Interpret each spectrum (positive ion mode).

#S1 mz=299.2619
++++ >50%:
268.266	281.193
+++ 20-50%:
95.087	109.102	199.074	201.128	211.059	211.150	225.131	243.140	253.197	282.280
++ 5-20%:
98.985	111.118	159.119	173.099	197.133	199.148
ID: Fragments with one fitting formula: 95.087 C7H11+. RT 17.2 min.

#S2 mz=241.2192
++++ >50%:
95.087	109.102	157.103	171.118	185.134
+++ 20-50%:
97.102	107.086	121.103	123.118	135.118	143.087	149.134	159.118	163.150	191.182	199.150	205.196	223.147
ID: Fragments with one fitting formula: 123.118 C9H15+, 109.102 C8H13+, 97.102 C7H13+, 95.087 C7H11+. RT 16.6 min.

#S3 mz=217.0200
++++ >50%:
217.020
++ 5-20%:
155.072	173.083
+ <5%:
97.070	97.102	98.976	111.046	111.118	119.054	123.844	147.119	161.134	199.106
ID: Fragments with one fitting formula: 111.046 C6H7O2+. RT 16.7 min.

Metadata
Sample origin: Mus musculus
Mass spectrometer: LTQ Orbitrap Velos
Preparation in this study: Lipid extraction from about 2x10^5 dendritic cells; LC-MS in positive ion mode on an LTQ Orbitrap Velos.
Study design: Lipidomics of mouse dendritic cells infected with wild-type West Nile virus (NY strain), compared with mock-inoculated and untreated cells. Cells were sampled over a time course from 0 to 24 hours with two biological replicates per condition.
Material: dendritic cells
Method: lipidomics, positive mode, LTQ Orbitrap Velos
Time: 8 h
Treatment: West Nile virus wild type (WNV-NY)
Dataset: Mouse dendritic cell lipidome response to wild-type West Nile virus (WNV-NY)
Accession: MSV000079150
